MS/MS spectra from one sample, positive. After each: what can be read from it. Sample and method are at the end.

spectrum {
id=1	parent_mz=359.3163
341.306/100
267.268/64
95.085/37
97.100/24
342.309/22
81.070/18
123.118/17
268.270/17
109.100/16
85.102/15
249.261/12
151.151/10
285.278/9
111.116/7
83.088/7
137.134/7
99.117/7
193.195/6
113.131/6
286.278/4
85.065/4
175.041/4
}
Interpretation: Ion formula C21H43O4+; adduct and structure open. A better scan would help confirm this. Estimated probability 0.98. Eluted at 10.3 min.
Peak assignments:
- m/z 341.306 C21H41O3+ (loss of H2O)
- m/z 285.278 C18H37O2+ (loss of C3H6O2)
- m/z 267.268 C18H35O+ (loss of C3H8O3)
- m/z 193.195 C14H25+
- m/z 109.100 C8H13+
- m/z 99.117 C7H15+
- m/z 95.085 C7H11+
- m/z 81.070 C6H9+

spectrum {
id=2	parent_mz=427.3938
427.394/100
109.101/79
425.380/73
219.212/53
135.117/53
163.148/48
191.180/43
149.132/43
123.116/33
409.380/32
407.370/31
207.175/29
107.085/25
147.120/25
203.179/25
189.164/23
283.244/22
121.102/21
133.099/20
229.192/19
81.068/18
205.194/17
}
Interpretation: Likely formula C30H50O ([M+H]+, ion C30H51O+). Class: Prenol lipids. A better scan would help confirm this. Estimated probability 0.89. Eluted at 10.3 min.
Peak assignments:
- m/z 427.394 C30H51O+ precursor
- m/z 207.175 C14H23O+
- m/z 205.194 C15H25+
- m/z 203.179 C15H23+
- m/z 191.180 C14H23+
- m/z 189.164 C14H21+
- m/z 163.148 C12H19+
- m/z 149.132 C11H17+
- m/z 135.117 C10H15+
- m/z 109.101 C8H13+
- m/z 107.085 C8H11+

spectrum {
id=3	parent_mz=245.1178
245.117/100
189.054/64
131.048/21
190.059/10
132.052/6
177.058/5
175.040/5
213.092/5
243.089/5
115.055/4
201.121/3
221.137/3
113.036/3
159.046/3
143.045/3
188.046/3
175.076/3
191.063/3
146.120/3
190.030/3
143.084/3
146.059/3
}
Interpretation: Tentatively Osthole, COc1ccc2ccc(=O)oc2c1CC=C(C)C or a related isomer (C15H16O3, [M+H]+). Class: Coumarins and derivatives. Estimated probability 0.55. Eluted at 10.3 min.
Peak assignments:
- m/z 245.117 C15H17O3+ precursor
- m/z 213.092 C14H13O2+ (loss of CH4O)
- m/z 189.054 C11H9O3+ (loss of C4H8)
- m/z 175.040 C10H7O3+ (loss of C5H10)
- m/z 115.055 C9H7+
Candidates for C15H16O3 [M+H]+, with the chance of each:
- Osthole, COc1ccc2ccc(=O)oc2c1CC=C(C)C 0.34
- 7-methoxy-8-pent-2-enylchromen-2-one, CCC=CCc1c(OC)ccc2ccc(=O)oc12 0.06
- 7-methoxy-8-(3-methylbut-3-enyl)chromen-2-one, C=C(C)CCc1c(OC)ccc2ccc(=O)oc12 0.04
- other 0.56

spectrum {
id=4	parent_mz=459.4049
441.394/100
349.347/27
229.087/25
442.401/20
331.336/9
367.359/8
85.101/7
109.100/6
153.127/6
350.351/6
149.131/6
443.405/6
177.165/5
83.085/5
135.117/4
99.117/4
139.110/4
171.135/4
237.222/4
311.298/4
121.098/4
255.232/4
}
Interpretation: A weak lead: MG 24:0;O, C27H54O5, [M+H]+. Estimated probability 0.52. Eluted at 10.3 min.
Peak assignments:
- m/z 441.394 C27H53O4+ (loss of H2O)
- m/z 349.347 C24H45O+
- m/z 331.336 C24H43+
- m/z 153.127 C10H17O+
- m/z 135.117 C10H15+
- m/z 99.117 C7H15+
- m/z 85.101 C6H13+
- m/z 83.085 C6H11+

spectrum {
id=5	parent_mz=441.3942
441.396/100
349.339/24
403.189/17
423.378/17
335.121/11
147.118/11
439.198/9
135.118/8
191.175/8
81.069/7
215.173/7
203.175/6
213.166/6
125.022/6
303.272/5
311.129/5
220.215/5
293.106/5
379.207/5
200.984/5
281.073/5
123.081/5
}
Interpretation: Tentative composition C27H53O4+. A better scan would help confirm this. Eluted at 10.3 min.

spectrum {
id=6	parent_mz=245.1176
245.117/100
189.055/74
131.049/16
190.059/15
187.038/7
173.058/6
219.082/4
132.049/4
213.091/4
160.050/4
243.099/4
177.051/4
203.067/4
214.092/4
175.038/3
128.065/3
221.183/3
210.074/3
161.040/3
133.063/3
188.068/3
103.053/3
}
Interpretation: Tentatively Osthole, COc1ccc2ccc(=O)oc2c1CC=C(C)C or a related isomer (C15H16O3, [M+H]+). Class: Coumarins and derivatives. Estimated probability 0.55. Eluted at 10.3 min.
Peak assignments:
- m/z 245.117 C15H17O3+ precursor
- m/z 213.091 C14H13O2+ (loss of CH4O)
- m/z 189.055 C11H9O3+ (loss of C4H8)
- m/z 187.038 C11H7O3+ (loss of C4H10)
- m/z 175.038 C10H7O3+ (loss of C5H10)
- m/z 131.049 C9H7O+
Candidates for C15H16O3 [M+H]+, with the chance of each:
- Osthole, COc1ccc2ccc(=O)oc2c1CC=C(C)C 0.29
- 7-methoxy-8-pent-2-enylchromen-2-one, CCC=CCc1c(OC)ccc2ccc(=O)oc12 0.09
- 7-methoxy-8-(3-methylbut-3-enyl)chromen-2-one, C=C(C)CCc1c(OC)ccc2ccc(=O)oc12 0.05
- other 0.57

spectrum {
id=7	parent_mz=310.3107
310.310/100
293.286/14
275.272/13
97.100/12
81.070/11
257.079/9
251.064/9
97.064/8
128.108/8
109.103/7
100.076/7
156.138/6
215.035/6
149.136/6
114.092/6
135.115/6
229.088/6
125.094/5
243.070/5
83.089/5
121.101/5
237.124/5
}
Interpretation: Tentative composition C20H40NO+. Eluted at 10.4 min.

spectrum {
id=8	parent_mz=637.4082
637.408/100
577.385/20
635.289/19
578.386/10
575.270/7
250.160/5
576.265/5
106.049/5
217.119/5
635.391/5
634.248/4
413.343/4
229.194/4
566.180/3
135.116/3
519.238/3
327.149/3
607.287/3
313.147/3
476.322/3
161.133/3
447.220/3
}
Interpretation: Tentative composition C37H58NaO7+. Eluted at 10.4 min.

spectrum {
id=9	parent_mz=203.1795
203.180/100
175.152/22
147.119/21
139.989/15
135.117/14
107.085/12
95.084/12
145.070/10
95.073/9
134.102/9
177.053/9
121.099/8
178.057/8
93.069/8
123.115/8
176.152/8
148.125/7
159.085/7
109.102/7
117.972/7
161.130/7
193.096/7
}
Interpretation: Ion formula C15H23+; adduct and structure open. Eluted at 10.4 min.

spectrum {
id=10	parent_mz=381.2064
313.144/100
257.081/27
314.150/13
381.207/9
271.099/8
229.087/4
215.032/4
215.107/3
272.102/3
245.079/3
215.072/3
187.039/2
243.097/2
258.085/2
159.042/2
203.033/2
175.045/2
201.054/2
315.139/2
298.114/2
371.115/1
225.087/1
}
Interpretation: Likely formula C24H28O4 ([M+H]+, ion C24H29O4+). Class: Coumarins and derivatives. Estimated probability 0.87. Eluted at 10.4 min.
Peak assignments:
- m/z 381.207 C24H29O4+ precursor
- m/z 313.144 C19H21O4+ (loss of C5H8)
- m/z 257.081 C15H13O4+
Candidates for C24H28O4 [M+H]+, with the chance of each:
- Ponfolin, C=CC(C)(C)Oc1c2c(c(C(C)(C)C=C)c3oc(=O)ccc13)OC(C)(C)C=C2 0.48
- Clausarin, C=CC(C)(C)c1cc2c(O)c3c(c(C(C)(C)C=C)c2oc1=O)OC(C)(C)C=C3 0.06
- other 0.46

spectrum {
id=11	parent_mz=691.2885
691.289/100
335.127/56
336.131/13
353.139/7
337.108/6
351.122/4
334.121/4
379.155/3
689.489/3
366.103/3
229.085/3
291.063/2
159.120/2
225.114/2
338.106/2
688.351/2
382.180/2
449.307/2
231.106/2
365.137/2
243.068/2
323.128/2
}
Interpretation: Tentative composition C40H44NaO9+. Another ion of the same compound would help confirm this. Estimated probability 0.73. Eluted at 10.4 min.
Peak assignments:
- m/z 691.289 C40H44NaO9+ precursor
- m/z 379.155 C23H23O5+
- m/z 353.139 C21H21O5+
- m/z 351.122 C21H19O5+
- m/z 337.108 C20H17O5+
- m/z 335.127 C21H19O4+
- m/z 291.063 C16H12NaO4+
- m/z 229.085 C14H13O3+

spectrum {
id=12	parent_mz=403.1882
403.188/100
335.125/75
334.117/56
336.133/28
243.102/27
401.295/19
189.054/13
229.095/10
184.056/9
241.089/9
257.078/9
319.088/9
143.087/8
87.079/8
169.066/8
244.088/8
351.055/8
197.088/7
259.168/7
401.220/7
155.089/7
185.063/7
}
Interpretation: Tentative composition C24H28NaO4+. Estimated probability 0.63. Eluted at 10.4 min.
Peak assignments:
- m/z 403.188 C24H28NaO4+ precursor
- m/z 336.133 C19H21NaO4+•
- m/z 335.125 C19H20NaO4+ (loss of C5H8)
- m/z 334.117 C19H19NaO4+•
- m/z 259.168 C17H23O2+
- m/z 257.078 C13H14NaO4+
- m/z 243.102 C15H15O3+
- m/z 189.054 C11H9O3+
- m/z 169.066 C12H9O+

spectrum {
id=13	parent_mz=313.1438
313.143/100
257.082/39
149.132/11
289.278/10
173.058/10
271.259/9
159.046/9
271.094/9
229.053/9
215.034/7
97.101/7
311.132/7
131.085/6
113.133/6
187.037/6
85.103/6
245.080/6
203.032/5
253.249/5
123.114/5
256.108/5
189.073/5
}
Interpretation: Ion formula C19H21O4+; adduct and structure open. May be an in-source fragment. Eluted at 10.4 min.

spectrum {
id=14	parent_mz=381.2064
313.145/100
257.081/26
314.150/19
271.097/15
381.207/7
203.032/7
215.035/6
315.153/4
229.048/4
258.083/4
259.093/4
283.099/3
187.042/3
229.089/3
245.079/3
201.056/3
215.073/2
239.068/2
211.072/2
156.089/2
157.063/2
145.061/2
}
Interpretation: Likely formula C24H28O4 ([M+H]+, ion C24H29O4+). A better scan would help confirm this. Estimated probability 0.73. Eluted at 10.4 min.
Peak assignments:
- m/z 381.207 C24H29O4+ precursor
- m/z 313.145 C19H21O4+ (loss of C5H8)
- m/z 271.097 C16H15O4+
- m/z 257.081 C15H13O4+

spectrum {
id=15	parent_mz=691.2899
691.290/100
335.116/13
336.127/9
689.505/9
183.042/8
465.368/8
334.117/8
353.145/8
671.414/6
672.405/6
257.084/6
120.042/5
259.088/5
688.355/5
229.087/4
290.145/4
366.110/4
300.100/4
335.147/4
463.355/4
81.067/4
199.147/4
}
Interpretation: Unassigned. Eluted at 10.5 min.

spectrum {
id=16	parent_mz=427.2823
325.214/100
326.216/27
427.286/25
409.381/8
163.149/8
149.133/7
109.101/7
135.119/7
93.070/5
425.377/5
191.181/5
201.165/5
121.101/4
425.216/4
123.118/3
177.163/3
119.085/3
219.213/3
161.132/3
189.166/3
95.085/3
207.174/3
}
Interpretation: Likely formula C25H40O4 ([M+Na]+, ion C25H40NaO4+). Estimated probability 0.89. Eluted at 10.5 min.
Peak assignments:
- m/z 427.286 C25H40NaO4+ precursor
- m/z 201.165 C15H21+
- m/z 149.133 C11H17+
- m/z 121.101 C9H13+
- m/z 109.101 C8H13+
- m/z 93.070 C7H9+
Candidates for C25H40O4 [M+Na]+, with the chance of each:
- CCC(C)C(=O)OC1CC(C)CC2C(C)=CC(C)C(CCC3CCCC(=O)O3)C12 0.06
- CCC(C)C(=O)OC12CC3CC(C4(O)CCCC4)(C1)CC(C1(O)CCCC1)(C3)C2 0.04
- other 0.90

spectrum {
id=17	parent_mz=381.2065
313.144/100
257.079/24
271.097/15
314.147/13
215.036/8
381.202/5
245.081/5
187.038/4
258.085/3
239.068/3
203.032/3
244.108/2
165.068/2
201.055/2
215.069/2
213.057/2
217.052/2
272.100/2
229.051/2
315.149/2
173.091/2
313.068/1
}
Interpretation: Likely formula C24H28O4 ([M+H]+, ion C24H29O4+). Class: Coumarins and derivatives. Estimated probability 0.86. Eluted at 10.5 min.
Peak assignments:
- m/z 381.202 C24H29O4+ precursor
- m/z 313.144 C19H21O4+ (loss of C5H8)
- m/z 271.097 C16H15O4+
- m/z 257.079 C15H13O4+
- m/z 245.081 C14H13O4+
Candidates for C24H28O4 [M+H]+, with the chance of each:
- Ponfolin, C=CC(C)(C)Oc1c2c(c(C(C)(C)C=C)c3oc(=O)ccc13)OC(C)(C)C=C2 0.48
- Clausarin, C=CC(C)(C)c1cc2c(O)c3c(c(C(C)(C)C=C)c2oc1=O)OC(C)(C)C=C3 0.06
- other 0.46

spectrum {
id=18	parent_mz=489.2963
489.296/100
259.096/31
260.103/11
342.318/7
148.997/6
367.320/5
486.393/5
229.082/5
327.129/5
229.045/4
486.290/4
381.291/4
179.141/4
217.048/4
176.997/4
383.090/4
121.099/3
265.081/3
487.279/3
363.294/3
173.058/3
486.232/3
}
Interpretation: Tentative composition C27H41N2O6+. A better scan would help confirm this. Estimated probability 0.77. Eluted at 10.5 min.
Peak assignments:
- m/z 489.296 C27H41N2O6+ precursor
- m/z 381.291 C25H37N2O+
- m/z 363.294 C26H37N+•
- m/z 265.081 C12H13N2O5+
- m/z 260.103 C15H16O4+•
- m/z 259.096 C15H15O4+
- m/z 229.082 C9H13N2O5+
- m/z 229.045 C8H9N2O6+

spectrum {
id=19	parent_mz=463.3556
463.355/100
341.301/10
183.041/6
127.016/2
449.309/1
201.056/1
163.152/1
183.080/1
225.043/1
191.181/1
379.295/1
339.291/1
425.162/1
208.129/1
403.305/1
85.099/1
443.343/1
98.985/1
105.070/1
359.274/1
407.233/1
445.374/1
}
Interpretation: Tentative composition C30H48NaO2+. Another ion of the same compound would help confirm this. Eluted at 10.5 min.

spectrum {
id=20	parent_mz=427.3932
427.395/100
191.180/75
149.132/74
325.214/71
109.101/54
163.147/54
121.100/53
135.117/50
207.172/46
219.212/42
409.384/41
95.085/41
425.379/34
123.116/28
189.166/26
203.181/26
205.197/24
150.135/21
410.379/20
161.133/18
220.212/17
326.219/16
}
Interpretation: Ion formula C30H51O+; adduct and structure open. A better scan would help confirm this. Eluted at 10.5 min.

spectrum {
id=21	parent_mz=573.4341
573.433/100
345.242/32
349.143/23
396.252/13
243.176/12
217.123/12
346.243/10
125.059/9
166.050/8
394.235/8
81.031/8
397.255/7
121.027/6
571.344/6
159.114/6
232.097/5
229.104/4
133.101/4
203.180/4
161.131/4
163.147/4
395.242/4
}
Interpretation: Tentative composition C30H62NaO8+. Another ion of the same compound would help confirm this. Eluted at 10.5 min.

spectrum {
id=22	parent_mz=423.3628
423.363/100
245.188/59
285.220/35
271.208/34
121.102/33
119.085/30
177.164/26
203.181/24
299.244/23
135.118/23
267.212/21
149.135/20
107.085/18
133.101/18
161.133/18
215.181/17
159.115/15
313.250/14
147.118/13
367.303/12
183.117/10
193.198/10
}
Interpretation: Tentative composition C30H47O+. A better scan would help confirm this. Eluted at 10.5 min.

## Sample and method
Organism or sample type: Citrus sinensis
MS platform: maXis 4G
Preparation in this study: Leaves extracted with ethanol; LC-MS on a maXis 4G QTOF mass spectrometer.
Extract: ethanol
Method: maXis 4G LC-MS
Material: leaf
Data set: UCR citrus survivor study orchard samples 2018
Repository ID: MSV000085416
